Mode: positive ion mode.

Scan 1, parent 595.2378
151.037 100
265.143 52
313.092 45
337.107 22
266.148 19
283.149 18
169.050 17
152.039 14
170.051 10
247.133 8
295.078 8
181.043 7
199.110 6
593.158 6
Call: Ion C29H39O13+, likely [M+H]+ of C29H38O13; structure open. Confidence 0.83. Retention time: 2.9 min.
Candidates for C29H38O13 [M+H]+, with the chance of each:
COc1cc(C(=O)OCC2OC(OC3CC4(C)COC(C)(C3)C4(O)C=CC(C)=CC(=O)O)C(O)C(O)C2O)ccc1O: 32%
other: 68%
Peak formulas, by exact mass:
m/z 151.037 C8H7O3+
m/z 169.050 C8H9O4+
m/z 199.110 C14H15O+
m/z 247.133 C15H19O3+
m/z 265.143 C15H21O4+
m/z 283.149 C22H19+
m/z 295.078 C14H15O7+
m/z 313.092 C14H17O8+

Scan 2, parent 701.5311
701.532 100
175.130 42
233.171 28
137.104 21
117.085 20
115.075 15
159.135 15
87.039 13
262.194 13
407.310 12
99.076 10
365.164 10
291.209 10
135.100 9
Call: Low-mass fragments fit 135.100 C6H15O3+. Formula: undetermined. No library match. Retention time: 7.3 min.

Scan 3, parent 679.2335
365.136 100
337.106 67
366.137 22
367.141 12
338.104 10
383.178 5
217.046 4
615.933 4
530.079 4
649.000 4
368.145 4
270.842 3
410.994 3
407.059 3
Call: Tentative formulas, best first: C34H40NaO13+ (score 0.09, explains 77%). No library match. Retention time: 1.4 min.

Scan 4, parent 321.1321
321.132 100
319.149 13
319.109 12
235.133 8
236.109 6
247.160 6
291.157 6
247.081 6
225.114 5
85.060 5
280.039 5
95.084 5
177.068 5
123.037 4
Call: Neutral losses: C3H2O3 to 235.133. Formula: undetermined. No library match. Retention time: 3.1 min.

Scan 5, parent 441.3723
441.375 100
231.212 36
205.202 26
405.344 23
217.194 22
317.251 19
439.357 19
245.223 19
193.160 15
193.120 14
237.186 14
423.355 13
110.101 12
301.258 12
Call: Ion formula probably C30H49O2+. Retention time: 6.0 min.

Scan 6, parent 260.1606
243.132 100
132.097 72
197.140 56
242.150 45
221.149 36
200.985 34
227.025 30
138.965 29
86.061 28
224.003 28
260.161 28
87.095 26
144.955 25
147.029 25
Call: Neutral losses: NH3 to 243.132, H2O to 242.150. Low-mass fragments fit 86.061 C4H8NO+. Formula: undetermined. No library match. Retention time: 0.8 min.

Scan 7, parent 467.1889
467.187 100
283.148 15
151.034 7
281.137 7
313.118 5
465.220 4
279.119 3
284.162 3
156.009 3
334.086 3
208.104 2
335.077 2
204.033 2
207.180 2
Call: Tentatively dihydrophaseic acid 4-O-glucoside, CC(C=CC1(O)C2(C)COC1(C)CC(OC1OC(CO)C(O)C(O)C1O)C2)=CC(=O)O or a related isomer (C21H32O10, [M+Na]+). Class: Prenol lipids. Another ion of the same compound would help confirm this. Confidence 0.66. Retention time: 2.4 min.
Peak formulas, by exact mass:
m/z 151.034 C6H8NaO3+
m/z 283.148 C13H24NaO5+
m/z 467.187 precursor

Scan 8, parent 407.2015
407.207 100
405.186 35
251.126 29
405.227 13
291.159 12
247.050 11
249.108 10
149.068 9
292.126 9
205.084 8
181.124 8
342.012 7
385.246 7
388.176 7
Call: Ion formula probably C22H31O7+. This scan alone may not settle the call. Retention time: 3.1 min.

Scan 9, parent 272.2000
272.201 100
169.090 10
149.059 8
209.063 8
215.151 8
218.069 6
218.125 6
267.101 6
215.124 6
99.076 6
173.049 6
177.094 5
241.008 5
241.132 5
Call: Ion formula probably C18H26NO+. This scan alone may not settle the call. Retention time: 3.1 min.

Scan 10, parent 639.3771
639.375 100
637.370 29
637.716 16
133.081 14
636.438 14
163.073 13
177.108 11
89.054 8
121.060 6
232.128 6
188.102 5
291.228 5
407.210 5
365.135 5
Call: Formula: undetermined. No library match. Retention time: 4.6 min.

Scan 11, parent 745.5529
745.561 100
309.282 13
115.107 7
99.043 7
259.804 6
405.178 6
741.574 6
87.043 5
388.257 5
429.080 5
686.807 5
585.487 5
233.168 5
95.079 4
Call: Low-mass fragments fit 87.043 C4H7O2+. Formula: undetermined. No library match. Retention time: 7.2 min.

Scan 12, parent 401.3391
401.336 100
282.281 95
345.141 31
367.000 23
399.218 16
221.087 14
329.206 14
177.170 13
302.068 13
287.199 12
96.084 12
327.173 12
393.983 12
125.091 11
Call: Ion formula probably C27H45O2+. This scan alone may not settle the call. Retention time: 4.3 min.

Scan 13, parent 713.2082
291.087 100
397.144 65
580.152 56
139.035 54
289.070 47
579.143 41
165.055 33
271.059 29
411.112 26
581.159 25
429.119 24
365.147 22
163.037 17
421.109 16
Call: Ion C35H37O16+, likely [M+H]+ of C35H36O16; structure open. This scan alone may not settle the call. Confidence 0.80. Retention time: 2.3 min.
Peak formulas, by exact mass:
m/z 163.037 C9H7O3+
m/z 165.055 C9H9O3+
m/z 271.059 C15H11O5+
m/z 289.070 C15H13O6+
m/z 291.087 C15H15O6+
m/z 411.112 C15H23O13+
m/z 421.109 C20H21O10+
m/z 579.143 C30H27O12+
m/z 581.159 C30H29O12+

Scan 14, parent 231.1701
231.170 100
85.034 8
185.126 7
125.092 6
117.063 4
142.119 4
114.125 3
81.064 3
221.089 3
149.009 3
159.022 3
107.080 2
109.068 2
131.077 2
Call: Neutral losses: C2H6O to 185.126. Formula: undetermined. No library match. Retention time: 2.9 min.

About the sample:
Organism: Homo sapiens
MS platform: maXis
Study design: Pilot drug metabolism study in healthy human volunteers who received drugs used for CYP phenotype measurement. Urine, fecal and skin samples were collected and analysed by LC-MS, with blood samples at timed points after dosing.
This injection: clinical group: healthy; material: skin
Study: DrugMetabolism
